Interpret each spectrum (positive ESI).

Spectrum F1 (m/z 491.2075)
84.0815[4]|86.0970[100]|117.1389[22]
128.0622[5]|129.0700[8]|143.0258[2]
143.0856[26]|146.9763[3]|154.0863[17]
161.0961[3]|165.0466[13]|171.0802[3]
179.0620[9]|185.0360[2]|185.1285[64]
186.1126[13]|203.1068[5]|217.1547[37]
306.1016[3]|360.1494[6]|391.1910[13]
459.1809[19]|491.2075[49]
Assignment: Best ion formula, uncertain: C23H37Cl2N2O5+. Estimated probability 0.75. Retention 7.7 min.
Annotated peaks: 491.2075 = precursor; 459.1809 = C22H33Cl2N2O4+ (CH4O lost); 391.1910 = C22H30ClNO3+•; 360.1494 = C18H28Cl2NO2+; 217.1547 = C10H21N2O3+; 203.1068 = C13H15O2+; 186.1126 = C9H16NO3+; 185.1285 = C9H17N2O2+; 179.0620 = C11H12Cl+; 165.0466 = C10H10Cl+; 154.0863 = C8H12NO2+; 143.0856 = C11H11+; 129.0700 = C10H9+; 117.1389 = C6H17N2+; 86.0970 = C5H12N+

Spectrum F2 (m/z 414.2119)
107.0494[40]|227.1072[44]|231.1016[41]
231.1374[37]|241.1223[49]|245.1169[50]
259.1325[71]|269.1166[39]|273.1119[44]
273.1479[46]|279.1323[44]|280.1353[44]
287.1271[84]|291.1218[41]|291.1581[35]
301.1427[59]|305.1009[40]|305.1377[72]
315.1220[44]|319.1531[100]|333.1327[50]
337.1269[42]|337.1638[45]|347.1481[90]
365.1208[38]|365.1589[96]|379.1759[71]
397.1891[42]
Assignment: The ion is C20H32NO8+. Retention 7.9 min.

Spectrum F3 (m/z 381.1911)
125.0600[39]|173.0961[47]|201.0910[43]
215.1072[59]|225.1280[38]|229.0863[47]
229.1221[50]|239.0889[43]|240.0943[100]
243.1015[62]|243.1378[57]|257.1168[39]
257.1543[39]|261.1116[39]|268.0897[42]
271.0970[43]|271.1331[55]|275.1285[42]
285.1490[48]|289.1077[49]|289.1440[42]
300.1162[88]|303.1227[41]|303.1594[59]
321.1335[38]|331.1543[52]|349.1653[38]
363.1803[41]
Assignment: Ion C20H29O7+, likely [M+H]+ of C20H28O7; structure open. Estimated probability 0.94. Retention 7.9 min.
Annotated peaks: 363.1803 = C20H27O6+ (H2O lost); 349.1653 = C19H25O6+ (CH4O lost); 331.1543 = C19H23O5+ (CH6O2 lost); 321.1335 = C17H21O6+ (C3H8O lost); 303.1594 = C18H23O4+ (C2H6O3 lost); 303.1227 = C17H19O5+ (C3H10O2 lost); 289.1440 = C17H21O4+ (C3H8O3 lost); 285.1490 = C18H21O3+ (C2H8O4 lost); 275.1285 = C16H19O4+; 271.1331 = C17H19O3+; 257.1543 = C17H21O2+; 243.1378 = C16H19O2+; 229.1221 = C15H17O2+; 215.1072 = C14H15O2+; 201.0910 = C13H13O2+; 125.0600 = C7H9O2+

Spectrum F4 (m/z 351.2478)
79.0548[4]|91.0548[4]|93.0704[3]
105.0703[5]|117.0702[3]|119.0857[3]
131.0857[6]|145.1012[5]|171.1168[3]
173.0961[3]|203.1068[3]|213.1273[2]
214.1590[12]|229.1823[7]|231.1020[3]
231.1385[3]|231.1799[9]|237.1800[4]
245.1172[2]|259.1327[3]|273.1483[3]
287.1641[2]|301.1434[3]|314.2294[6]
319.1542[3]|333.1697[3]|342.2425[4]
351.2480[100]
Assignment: Low-mass fragments fit 131.0857 C10H11+, 119.0857 C9H11+, 117.0702 C9H9+, 105.0703 C8H9+, 93.0704 C7H9+, 91.0548 C7H7+, 79.0548 C6H7+. Retention 8.1 min.

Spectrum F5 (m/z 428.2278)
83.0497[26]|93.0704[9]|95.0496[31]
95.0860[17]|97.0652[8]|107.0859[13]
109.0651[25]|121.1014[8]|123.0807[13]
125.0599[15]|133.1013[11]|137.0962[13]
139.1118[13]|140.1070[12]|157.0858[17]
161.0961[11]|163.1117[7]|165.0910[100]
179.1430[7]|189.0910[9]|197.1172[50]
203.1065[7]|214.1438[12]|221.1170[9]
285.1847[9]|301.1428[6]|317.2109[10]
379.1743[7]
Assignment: Ion C21H34NO8+, likely [M+NH4]+ of C21H30O8; structure open. This scan alone may not settle the call. Estimated probability 0.90. Retention 8.5 min.
Annotated peaks: 317.2109 = C20H29O3+; 285.1847 = C19H25O2+; 221.1170 = C13H17O3+; 214.1438 = C11H20NO3+; 203.1065 = C13H15O2+; 197.1172 = C11H17O3+; 189.0910 = C12H13O2+; 179.1430 = C12H19O+; 165.0910 = C10H13O2+; 163.1117 = C11H15O+; 161.0961 = C11H13O+; 157.0858 = C8H13O3+; 139.1118 = C9H15O+; 137.0962 = C9H13O+; 133.1013 = C10H13+; 125.0599 = C7H9O2+; 123.0807 = C8H11O+; 121.1014 = C9H13+; 109.0651 = C7H9O+; 107.0859 = C8H11+; 97.0652 = C6H9O+; 95.0860 = C7H11+; 95.0496 = C6H7O+; 93.0704 = C7H9+; 83.0497 = C5H7O+

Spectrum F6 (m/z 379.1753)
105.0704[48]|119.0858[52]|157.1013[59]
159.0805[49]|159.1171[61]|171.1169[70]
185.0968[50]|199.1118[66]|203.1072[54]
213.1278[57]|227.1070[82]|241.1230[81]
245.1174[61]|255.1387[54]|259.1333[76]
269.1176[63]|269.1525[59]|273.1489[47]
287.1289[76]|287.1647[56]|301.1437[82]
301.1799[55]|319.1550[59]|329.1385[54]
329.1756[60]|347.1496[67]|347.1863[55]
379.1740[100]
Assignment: Ion C20H27O7+, likely [M+H]+ of C20H26O7; structure open. Estimated probability 0.74. Retention 8.8 min.
Annotated peaks: 379.1740 = precursor; 347.1496 = C19H23O6+ (CH4O lost); 329.1385 = C19H21O5+ (CH6O2 lost); 319.1550 = C18H23O5+ (C2H4O2 lost); 301.1799 = C19H25O3+ (CH2O4 lost); 301.1437 = C18H21O4+ (C2H6O3 lost); 287.1647 = C18H23O3+ (C2H4O4 lost); 287.1289 = C17H19O4+ (C3H8O3 lost); 273.1489 = C17H21O3+; 269.1176 = C17H17O3+; 259.1333 = C16H19O3+; 255.1387 = C17H19O2+; 245.1174 = C15H17O3+; 241.1230 = C16H17O2+; 227.1070 = C15H15O2+; 213.1278 = C15H17O+; 203.1072 = C13H15O2+; 199.1118 = C14H15O+; 185.0968 = C13H13O+; 171.1169 = C13H15+; 159.1171 = C12H15+; 159.0805 = C11H11O+; 157.1013 = C12H13+; 119.0858 = C9H11+; 105.0704 = C8H9+

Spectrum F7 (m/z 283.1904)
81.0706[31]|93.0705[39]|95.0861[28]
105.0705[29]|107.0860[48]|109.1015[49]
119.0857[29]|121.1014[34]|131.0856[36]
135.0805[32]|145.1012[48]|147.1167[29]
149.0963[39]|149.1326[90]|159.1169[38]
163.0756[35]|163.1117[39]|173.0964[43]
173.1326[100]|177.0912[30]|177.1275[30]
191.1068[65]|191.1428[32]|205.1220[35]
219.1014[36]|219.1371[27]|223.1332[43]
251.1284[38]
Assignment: Best ion formula, uncertain: C16H27O4+. Estimated probability 0.76. Retention 9.1 min.
Annotated peaks: 223.1332 = C13H19O3+ (C3H8O lost); 205.1220 = C13H17O2+ (C3H10O2 lost); 191.1428 = C13H19O+ (C3H8O3 lost); 177.1275 = C12H17O+; 173.1326 = C13H17+; 163.1117 = C11H15O+; 149.1326 = C11H17+; 149.0963 = C10H13O+; 147.1167 = C11H15+; 135.0805 = C9H11O+; 131.0856 = C10H11+; 121.1014 = C9H13+; 119.0857 = C9H11+; 109.1015 = C8H13+; 107.0860 = C8H11+; 105.0705 = C8H9+; 95.0861 = C7H11+; 93.0705 = C7H9+; 81.0706 = C6H9+

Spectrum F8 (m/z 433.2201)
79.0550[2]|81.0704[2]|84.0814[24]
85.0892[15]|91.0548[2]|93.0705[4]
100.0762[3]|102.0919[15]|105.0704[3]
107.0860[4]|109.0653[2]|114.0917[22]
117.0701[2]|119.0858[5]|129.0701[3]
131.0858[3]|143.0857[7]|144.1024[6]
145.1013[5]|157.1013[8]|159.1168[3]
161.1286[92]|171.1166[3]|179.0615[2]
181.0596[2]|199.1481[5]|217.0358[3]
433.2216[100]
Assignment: Low-mass fragments fit 161.1286 C7H17N2O2+, 157.1013 C12H13+, 144.1024 C7H14NO2+, 143.0857 C11H11+, 119.0858 C9H11+, 114.0917 C6H12NO+, 102.0919 C5H12NO+, 84.0814 C5H10N+. Ranked ion formulas (unconfirmed): C20H29N6O5+ 0.10. Retention 9.2 min.

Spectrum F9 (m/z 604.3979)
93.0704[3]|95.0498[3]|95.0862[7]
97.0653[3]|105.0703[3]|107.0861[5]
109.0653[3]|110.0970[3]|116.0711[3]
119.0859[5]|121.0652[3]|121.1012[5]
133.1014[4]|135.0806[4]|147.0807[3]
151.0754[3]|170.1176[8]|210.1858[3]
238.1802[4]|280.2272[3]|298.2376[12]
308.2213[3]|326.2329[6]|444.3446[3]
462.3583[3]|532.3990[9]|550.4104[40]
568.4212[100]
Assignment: Low-mass fragments fit 170.1176 C9H16NO2+, 95.0862 C7H11+. Retention 9.3 min.

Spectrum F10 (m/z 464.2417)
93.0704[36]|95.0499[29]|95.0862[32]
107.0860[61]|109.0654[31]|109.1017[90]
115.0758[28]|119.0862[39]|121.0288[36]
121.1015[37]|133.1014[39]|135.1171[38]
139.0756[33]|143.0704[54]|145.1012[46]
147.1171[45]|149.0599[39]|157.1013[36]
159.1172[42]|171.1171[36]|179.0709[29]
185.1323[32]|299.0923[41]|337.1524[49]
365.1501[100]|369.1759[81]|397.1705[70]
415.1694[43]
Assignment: Low-mass fragments fit 171.1171 C13H15+, 159.1172 C12H15+, 157.1013 C12H13+, 147.1171 C11H15+, 143.0704 C7H11O3+, 135.1171 C10H15+, 133.1014 C10H13+, 121.1015 C9H13+, 119.0862 C9H11+, 115.0758 C6H11O2+, 109.1017 C8H13+, 109.0654 C7H9O+, 107.0860 C8H11+, 95.0862 C7H11+, 95.0499 C6H7O+, 93.0704 C7H9+. Retention 9.6 min.

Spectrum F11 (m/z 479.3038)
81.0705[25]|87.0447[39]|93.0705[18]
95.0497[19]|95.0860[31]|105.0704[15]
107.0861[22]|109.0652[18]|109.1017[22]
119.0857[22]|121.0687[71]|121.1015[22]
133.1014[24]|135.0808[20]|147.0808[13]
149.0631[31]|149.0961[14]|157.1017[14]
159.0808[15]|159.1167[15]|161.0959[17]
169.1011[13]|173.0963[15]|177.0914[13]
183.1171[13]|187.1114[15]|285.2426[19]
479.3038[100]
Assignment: Low-mass fragments fit 169.1011 C13H13+, 157.1017 C12H13+, 149.0961 C10H13O+, 135.0808 C9H11O+, 133.1014 C10H13+, 121.1015 C9H13+, 119.0857 C9H11+, 109.1017 C8H13+, 109.0652 C7H9O+, 107.0861 C8H11+, 105.0704 C8H9+, 95.0860 C7H11+, 95.0497 C6H7O+, 93.0705 C7H9+, 87.0447 C4H7O2+, 81.0705 C6H9+. Ranked ion formulas (unconfirmed): C24H47O7S+ 0.34. Retention 9.9 min.

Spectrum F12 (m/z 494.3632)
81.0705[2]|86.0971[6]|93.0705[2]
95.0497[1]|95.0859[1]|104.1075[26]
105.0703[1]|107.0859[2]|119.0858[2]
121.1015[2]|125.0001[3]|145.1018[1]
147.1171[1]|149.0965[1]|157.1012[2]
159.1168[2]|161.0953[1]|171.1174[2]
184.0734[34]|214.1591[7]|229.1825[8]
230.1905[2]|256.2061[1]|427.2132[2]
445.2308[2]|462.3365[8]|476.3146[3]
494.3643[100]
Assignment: Low-mass fragments fit 121.1015 C9H13+, 119.0858 C9H11+, 107.0859 C8H11+, 104.1075 C5H14NO+, 93.0705 C7H9+, 86.0971 C5H12N+, 81.0705 C6H9+. Retention 9.9 min.

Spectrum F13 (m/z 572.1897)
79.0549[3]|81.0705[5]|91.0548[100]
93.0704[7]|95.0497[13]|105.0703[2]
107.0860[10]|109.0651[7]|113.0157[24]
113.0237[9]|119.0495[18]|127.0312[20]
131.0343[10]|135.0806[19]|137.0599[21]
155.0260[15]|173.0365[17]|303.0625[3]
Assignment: Low-mass fragments fit 135.0806 C9H11O+, 131.0343 C5H7O4+, 113.0237 C5H5O3+, 109.0651 C7H9O+, 107.0860 C8H11+, 95.0497 C6H7O+, 93.0704 C7H9+, 91.0548 C7H7+, 81.0705 C6H9+. Ranked ion formulas (unconfirmed): C25H35NO12P+ 0.10. Retention 9.9 min.

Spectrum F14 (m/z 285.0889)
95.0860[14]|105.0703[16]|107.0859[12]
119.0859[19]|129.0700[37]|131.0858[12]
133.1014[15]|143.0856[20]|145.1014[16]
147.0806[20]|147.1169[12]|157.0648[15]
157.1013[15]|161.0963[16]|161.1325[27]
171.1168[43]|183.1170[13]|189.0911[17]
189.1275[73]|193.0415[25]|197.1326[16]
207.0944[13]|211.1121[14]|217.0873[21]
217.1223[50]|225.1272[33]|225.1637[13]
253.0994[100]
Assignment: Probably not a sample metabolite as such: calcium adduct ion, CaC11H19NO5+. Estimated probability 0.55. Retention 9.9 min.

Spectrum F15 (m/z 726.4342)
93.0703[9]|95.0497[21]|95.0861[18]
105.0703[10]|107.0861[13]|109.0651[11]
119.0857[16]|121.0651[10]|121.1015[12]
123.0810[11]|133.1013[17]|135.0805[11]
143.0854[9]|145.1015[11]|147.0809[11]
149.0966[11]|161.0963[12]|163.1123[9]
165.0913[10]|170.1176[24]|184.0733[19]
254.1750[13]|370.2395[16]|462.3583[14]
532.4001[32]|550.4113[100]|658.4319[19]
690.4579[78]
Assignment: Losses from the precursor: HCl to 690.4579. Low-mass fragments fit 170.1176 C9H16NO2+, 163.1123 C11H15O+, 149.0966 C10H13O+, 135.0805 C9H11O+, 133.1013 C10H13+, 123.0810 C8H11O+, 121.1015 C9H13+, 121.0651 C8H9O+, 119.0857 C9H11+, 109.0651 C7H9O+, 107.0861 C8H11+, 105.0703 C8H9+, 95.0861 C7H11+, 95.0497 C6H7O+, 93.0703 C7H9+. Retention 9.9 min.

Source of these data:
Source given for the study: environmental samples
Instrument: Q Exactive
Study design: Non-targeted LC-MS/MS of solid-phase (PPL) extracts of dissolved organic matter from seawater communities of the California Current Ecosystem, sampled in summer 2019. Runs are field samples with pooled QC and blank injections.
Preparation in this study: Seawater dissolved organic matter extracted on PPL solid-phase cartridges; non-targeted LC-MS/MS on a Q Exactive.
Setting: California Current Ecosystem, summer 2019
Extract: PPL solid-phase extraction
Material: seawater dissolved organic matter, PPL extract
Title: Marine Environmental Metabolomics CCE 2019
